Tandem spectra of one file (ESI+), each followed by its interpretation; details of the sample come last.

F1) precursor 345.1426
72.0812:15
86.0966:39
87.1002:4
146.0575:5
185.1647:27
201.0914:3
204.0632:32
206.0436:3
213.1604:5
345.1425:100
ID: Small ions: 86.0966 C5H12N+, 72.0812 C4H10N+. Possible markers: 86.0966 (leucine or isoleucine immonium). Elutes at 171 s.

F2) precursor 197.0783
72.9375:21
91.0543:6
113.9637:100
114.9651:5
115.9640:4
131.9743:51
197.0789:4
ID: Reads as inorganic or metal-containing ion. Estimated probability 0.80. Elutes at 163 s.

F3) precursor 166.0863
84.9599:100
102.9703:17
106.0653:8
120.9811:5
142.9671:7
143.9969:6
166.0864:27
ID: The ion is C9H12NO2+. Some main peaks are unassigned, so the spectrum may be mixed. Elutes at 182 s.

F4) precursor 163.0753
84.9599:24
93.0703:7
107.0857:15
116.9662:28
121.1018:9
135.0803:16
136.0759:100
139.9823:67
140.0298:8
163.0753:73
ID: The ion is C10H11O2+. Some main peaks are unassigned, so the spectrum may be mixed. Elutes at 185 s.

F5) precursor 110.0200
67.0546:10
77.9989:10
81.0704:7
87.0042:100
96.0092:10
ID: Probably not a sample metabolite as such: magnesium adduct ion, MgC2H4N3O+. This scan alone may not settle the call. Estimated probability 0.90. Elutes at 167 s.

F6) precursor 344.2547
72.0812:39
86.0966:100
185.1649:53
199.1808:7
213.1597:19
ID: Tentatively Val-Leu-Ile, CCC(C)C(NC(=O)C(CC(C)C)NC(=O)C(N)C(C)C)C(=O)O or a related isomer (C17H33N3O4, [M+H]+). Estimated probability 0.52. Elutes at 166 s.
Structure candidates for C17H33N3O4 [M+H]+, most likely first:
  Val-Ile-Ile, CCC(C)C(NC(=O)C(NC(=O)C(N)C(C)C)C(C)CC)C(=O)O: 6%
  Val-Ile-Leu, CCC(C)C(NC(=O)C(N)C(C)C)C(=O)NC(CC(C)C)C(=O)O: 4%
  Val-Leu-Ile, CCC(C)C(NC(=O)C(CC(C)C)NC(=O)C(N)C(C)C)C(=O)O: 3%
  not listed: 87%
Peak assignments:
  213.1597 C11H21N2O2+ (loss of C6H13NO2)
  199.1808 C11H23N2O+ (loss of C6H11NO3)
  185.1649 C10H21N2O+ (loss of C7H13NO3)
  86.0966 C5H12N+
  72.0812 C4H10N+

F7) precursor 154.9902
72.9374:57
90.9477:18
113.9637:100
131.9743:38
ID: Reads as inorganic or metal-containing ion. Estimated probability 0.80. Elutes at 167 s.

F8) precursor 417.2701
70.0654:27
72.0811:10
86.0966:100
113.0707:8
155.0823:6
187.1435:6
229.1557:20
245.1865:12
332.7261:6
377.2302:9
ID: Likely formula C19H36N4O6 ([M+H]+, ion C19H37N4O6+). Class: Polypeptides. This scan alone may not settle the call. Estimated probability 0.91. Elutes at 165 s.
Peak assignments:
  245.1865 C12H25N2O3+ (loss of C7H12N2O3)
  229.1557 C11H21N2O3+ (loss of C8H16N2O3)
  187.1435 C9H19N2O2+
  155.0823 C7H11N2O2+
  113.0707 C5H9N2O+
  86.0966 C5H12N+
  72.0811 C4H10N+
  70.0654 C4H8N+

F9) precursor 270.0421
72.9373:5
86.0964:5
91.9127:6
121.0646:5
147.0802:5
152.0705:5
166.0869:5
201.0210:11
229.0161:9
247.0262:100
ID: Small ions: 166.0869 C9H12NO2+, 152.0705 C8H10NO2+, 121.0646 C8H9O+. Elutes at 164 s.

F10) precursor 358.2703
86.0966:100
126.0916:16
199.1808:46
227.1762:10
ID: Likely formula C18H35N3O4 ([M+H]+, ion C18H36N3O4+). Estimated probability 0.97. Elutes at 184 s.
Structure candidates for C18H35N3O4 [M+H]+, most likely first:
  Leu-leu-leu, CC(C)CC(N)C(=O)NC(CC(C)C)C(=O)NC(CC(C)C)C(=O)O: 15%
  Ile-Ile-Ile, CCC(C)C(N)C(=O)NC(C(=O)NC(C(=O)O)C(C)CC)C(C)CC: 4%
  not listed: 81%
Peak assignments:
  227.1762 C12H23N2O2+ (loss of C6H13NO2)
  199.1808 C11H23N2O+ (loss of C7H13NO3)
  126.0916 C7H12NO+
  86.0966 C5H12N+

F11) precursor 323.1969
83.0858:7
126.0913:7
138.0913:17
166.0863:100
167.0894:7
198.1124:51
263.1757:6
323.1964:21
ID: Candidate ion formulas, none certain: C17H27N2O4+, score 0.54. If C17H27N2O4+: peaks explained: 263.1757 C15H23N2O2+, 198.1124 C10H16NO3+, 166.0863 C9H12NO2+, 138.0913 C8H12NO+, 126.0913 C7H12NO+, 83.0858 C6H11+. Elutes at 163 s.

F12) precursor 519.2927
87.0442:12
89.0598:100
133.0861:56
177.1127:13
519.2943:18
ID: Candidate ion formulas, none certain: C27H44NaO8+, score 0.37; C29H43O8+, score 0.10. Small ions: 133.0861 C6H13O3+, 89.0598 C4H9O2+, 87.0442 C4H7O2+. Possible markers: 133.0861 (polyethylene glycol unit), 89.0598 (polyethylene glycol unit). Elutes at 170 s.

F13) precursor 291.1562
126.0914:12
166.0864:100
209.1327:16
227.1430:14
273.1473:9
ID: Ion formula probably C15H24NaO4+. The call may need more than this one scan. Some main peaks are unassigned, so the spectrum may be mixed. Elutes at 184 s.

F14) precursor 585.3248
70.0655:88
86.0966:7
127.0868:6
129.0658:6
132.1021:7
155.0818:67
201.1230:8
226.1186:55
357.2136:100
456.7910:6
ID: Likely formula C26H44N6O9 ([M+H]+, ion C26H45N6O9+). Estimated probability 0.89. Elutes at 180 s.
Peak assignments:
  357.2136 C16H29N4O5+
  226.1186 C10H16N3O3+
  201.1230 C9H17N2O3+
  155.0818 C7H11N2O2+
  132.1021 C6H14NO2+
  129.0658 C5H9N2O2+
  127.0868 C6H11N2O+
  86.0966 C5H12N+
  70.0655 C4H8N+

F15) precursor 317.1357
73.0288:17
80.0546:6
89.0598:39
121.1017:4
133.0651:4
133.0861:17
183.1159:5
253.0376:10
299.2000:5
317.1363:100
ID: Ion formula probably C16H22NaO5+. This scan alone may not settle the call. Estimated probability 0.89. Elutes at 186 s.
Peak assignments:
  317.1363 C16H22NaO5+ precursor
  183.1159 C14H15+ (loss of C2H7NaO5)
  133.0861 C6H13O3+ (loss of C10H9NaO2)
  133.0651 C9H9O+ (loss of C7H13NaO4)
  121.1017 C9H13+ (loss of C7H9NaO5)
  89.0598 C4H9O2+
  73.0288 C3H5O2+

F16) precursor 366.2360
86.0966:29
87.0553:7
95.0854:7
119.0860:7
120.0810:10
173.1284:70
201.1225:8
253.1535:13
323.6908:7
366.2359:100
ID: Small ions: 173.1284 C8H17N2O2+, 120.0810 C8H10N+, 119.0860 C9H11+, 95.0854 C7H11+, 87.0553 C3H7N2O+, 86.0966 C5H12N+. Possible markers: 86.0966 (leucine or isoleucine immonium). Elutes at 173 s.

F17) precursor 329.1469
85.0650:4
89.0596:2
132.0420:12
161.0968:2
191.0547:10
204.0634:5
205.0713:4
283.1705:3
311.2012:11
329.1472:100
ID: Likely formula C16H22N2O4 ([M+Na]+, ion C16H22N2NaO4+). Estimated probability 0.79. Elutes at 186 s.
Structure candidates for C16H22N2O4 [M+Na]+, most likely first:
  inproquone, CCCOC1=C(N2CC2)C(=O)C(OCCC)=C(N2CC2)C1=O: 43%
  not listed: 57%
Peak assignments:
  329.1472 C16H22N2NaO4+ precursor
  205.0713 C9H12NNaO3+•
  204.0634 C9H11NNaO3+ (loss of C7H11NO)
  191.0547 C8H10NNaO3+•
  161.0968 C11H13O+ (loss of C5H9N2NaO3)
  132.0420 C6H7NNaO+ (loss of C10H15NO3)
  85.0650 C5H9O+

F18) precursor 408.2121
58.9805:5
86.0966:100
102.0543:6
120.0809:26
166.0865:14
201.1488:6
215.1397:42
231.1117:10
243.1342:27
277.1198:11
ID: Tentatively Ile-Glu-Phe, CCC(C)C(N)C(=O)NC(CCC(=O)O)C(=O)NC(Cc1ccccc1)C(=O)O or a related isomer (C20H29N3O6, [M+H]+). Estimated probability 0.53. Elutes at 175 s.
Structure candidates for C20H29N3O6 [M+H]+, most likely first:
  Ile-Glu-Phe, CCC(C)C(N)C(=O)NC(CCC(=O)O)C(=O)NC(Cc1ccccc1)C(=O)O: 34%
  Leu-Glu-Phe, CC(C)CC(N)C(=O)NC(CCC(=O)O)C(=O)NC(Cc1ccccc1)C(=O)O: 9%
  Glu-Ile-Phe, CCC(C)C(NC(=O)C(N)CCC(=O)O)C(=O)NC(Cc1ccccc1)C(=O)O: 4%
  not listed: 53%
Peak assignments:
  243.1342 C11H19N2O4+ (loss of C9H11NO2)
  215.1397 C10H19N2O3+ (loss of C10H11NO3)
  201.1488 C11H21O3+
  166.0865 C9H12NO2+
  120.0809 C8H10N+
  102.0543 C4H8NO2+
  86.0966 C5H12N+

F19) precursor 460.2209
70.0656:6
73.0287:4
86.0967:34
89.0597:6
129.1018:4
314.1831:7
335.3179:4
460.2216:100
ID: Ion formula probably C25H31N3NaO4+. This scan alone may not settle the call. Estimated probability 0.88. Elutes at 176 s.
Peak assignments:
  460.2216 C25H31N3NaO4+ precursor
  314.1831 C16H25N3NaO2+ (loss of C9H6O2)
  129.1018 C6H13N2O+
  86.0967 C5H12N+
  73.0287 C3H5O2+
  70.0656 C4H8N+

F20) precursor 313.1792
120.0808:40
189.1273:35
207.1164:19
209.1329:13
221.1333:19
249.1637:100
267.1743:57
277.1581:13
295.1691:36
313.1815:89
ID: Mass differences fit H2O to 295.1691, 2 H2O to 277.1581, CH2O2 to 267.1743, CH2O2 + H2O to 249.1637. Small ions: 120.0808 C8H10N+. Possible markers: 120.0808 (phenylalanine immonium). Elutes at 175 s.

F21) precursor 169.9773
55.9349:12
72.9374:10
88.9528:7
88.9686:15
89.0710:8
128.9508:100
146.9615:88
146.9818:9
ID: Reads as inorganic or metal-containing ion. Estimated probability 0.80. Elutes at 171 s.

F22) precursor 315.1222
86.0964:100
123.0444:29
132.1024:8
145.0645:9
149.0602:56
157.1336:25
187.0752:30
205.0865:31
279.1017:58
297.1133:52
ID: Mass differences fit 2 H2O to 279.1017. Small ions: 157.1336 C8H17N2O+, 132.1024 C6H14NO2+, 123.0444 C7H7O2+, 86.0964 C5H12N+. Possible markers: 86.0964 (leucine or isoleucine immonium). Elutes at 162 s.

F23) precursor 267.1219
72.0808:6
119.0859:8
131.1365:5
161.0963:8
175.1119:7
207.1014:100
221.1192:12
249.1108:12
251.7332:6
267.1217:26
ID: Likely formula C14H18O5 ([M+H]+, ion C14H19O5+). Estimated probability 0.90. Elutes at 172 s.
Structure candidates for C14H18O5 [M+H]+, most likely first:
  Cc1c(C=CCCC(=O)O)oc(CCC(=O)O)c1C (in silico): 17%
  not listed: 83%
Peak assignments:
  267.1217 C14H19O5+ precursor
  207.1014 C12H15O3+ (loss of C2H4O2)
  175.1119 C12H15O+ (loss of C2H4O4)
  161.0963 C11H13O+ (loss of C3H6O4)
  119.0859 C9H11+ (loss of C5H8O5)

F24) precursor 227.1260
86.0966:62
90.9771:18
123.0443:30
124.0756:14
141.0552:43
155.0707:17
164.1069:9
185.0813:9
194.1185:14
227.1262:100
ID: Small ions: 164.1069 C10H14NO+, 155.0707 C8H11O3+, 86.0966 C5H12N+. Possible markers: 86.0966 (leucine or isoleucine immonium). Elutes at 173 s.

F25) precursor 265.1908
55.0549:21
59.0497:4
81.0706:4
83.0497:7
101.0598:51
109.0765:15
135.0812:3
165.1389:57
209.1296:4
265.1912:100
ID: Ion formula probably C15H25N2O2+. Estimated probability 0.63. Elutes at 179 s.
Peak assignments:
  265.1912 C15H25N2O2+ precursor
  165.1389 C10H17N2+ (loss of C5H8O2)
  135.0812 C9H11O+ (loss of C6H14N2O)
  109.0765 C6H9N2+ (loss of C9H16O2)
  101.0598 C5H9O2+ (loss of C10H16N2)
  83.0497 C5H7O+ (loss of C10H18N2O)
  81.0706 C6H9+ (loss of C9H16N2O2)
  59.0497 C3H7O+
  55.0549 C4H7+

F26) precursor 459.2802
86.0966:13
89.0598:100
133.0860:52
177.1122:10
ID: Small ions: 133.0860 C6H13O3+, 89.0598 C4H9O2+, 86.0966 C5H12N+. Possible markers: 133.0860 (polyethylene glycol unit), 89.0598 (polyethylene glycol unit). Elutes at 164 s.

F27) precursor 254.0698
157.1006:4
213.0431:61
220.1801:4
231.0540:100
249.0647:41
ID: Reads as metal adduct ion. Estimated probability 0.73. Elutes at 164 s.

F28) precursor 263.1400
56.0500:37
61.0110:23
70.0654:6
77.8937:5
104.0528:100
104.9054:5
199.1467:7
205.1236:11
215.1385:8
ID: Ion formula probably C14H19N2O3+. May be an in-source fragment. Some main peaks are unassigned, so the spectrum may be mixed. Elutes at 169 s.

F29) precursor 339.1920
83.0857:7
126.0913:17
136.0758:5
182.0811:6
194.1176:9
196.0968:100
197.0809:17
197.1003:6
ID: Candidate ion formulas, none certain: C17H27N2O5+, score 0.21. Small ions: 136.0758 C8H10NO+, 126.0913 C7H12NO+, 83.0857 C6H11+. Elutes at 168 s.

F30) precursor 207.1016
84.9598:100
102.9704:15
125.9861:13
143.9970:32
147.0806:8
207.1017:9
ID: Probably not a sample metabolite as such: calcium adduct ion, CaC6H19N2O3+. Estimated probability 0.75. Elutes at 174 s.

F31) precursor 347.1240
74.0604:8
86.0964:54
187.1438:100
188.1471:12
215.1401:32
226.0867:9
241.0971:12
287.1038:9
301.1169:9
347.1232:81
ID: Ion formula probably C17H19N2O6+. This scan alone may not settle the call. Elutes at 162 s.

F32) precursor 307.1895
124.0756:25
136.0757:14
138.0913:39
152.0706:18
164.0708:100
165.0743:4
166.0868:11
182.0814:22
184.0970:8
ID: No confident match or formula. Elutes at 185 s.

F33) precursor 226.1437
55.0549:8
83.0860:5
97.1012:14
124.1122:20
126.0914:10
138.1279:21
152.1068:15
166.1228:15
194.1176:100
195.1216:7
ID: Likely formula C12H19NO3 ([M+H]+, ion C12H20NO3+). Estimated probability 0.88. Elutes at 163 s.
Peak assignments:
  194.1176 C11H16NO2+ (loss of CH4O)
  166.1228 C10H16NO+ (loss of C2H4O2)
  152.1068 C9H14NO+ (loss of C3H6O2)
  138.1279 C9H16N+ (loss of C3H4O3)
  126.0914 C7H12NO+ (loss of C5H8O2)
  124.1122 C8H14N+ (loss of C4H6O3)
  97.1012 C7H13+ (loss of C5H7NO3)
  83.0860 C6H11+ (loss of C6H9NO3)
  55.0549 C4H7+ (loss of C8H13NO3)

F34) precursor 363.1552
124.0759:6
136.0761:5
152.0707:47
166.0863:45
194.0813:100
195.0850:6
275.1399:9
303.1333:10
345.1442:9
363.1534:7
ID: Ion formula probably C18H23N2O6+. Estimated probability 0.50. Elutes at 175 s.
Peak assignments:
  363.1534 C18H23N2O6+ precursor
  345.1442 C18H21N2O5+ (loss of H2O)
  303.1333 C16H19N2O4+ (loss of C2H4O2)
  275.1399 C15H19N2O3+ (loss of C3H4O3)
  194.0813 C10H12NO3+ (loss of C8H11NO3)
  166.0863 C9H12NO2+ (loss of C9H11NO4)
  152.0707 C8H10NO2+
  136.0761 C8H10NO+
  124.0759 C7H10NO+

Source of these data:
Source: Rattus norvegicus
Mass spectrometer: Q Exactive
Preparation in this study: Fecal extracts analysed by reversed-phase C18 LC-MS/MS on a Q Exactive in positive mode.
Sample: material: feces; treatment: control diet; setting: chronic disruption of rhythms
Project: ONR Primary - Rat - fecal
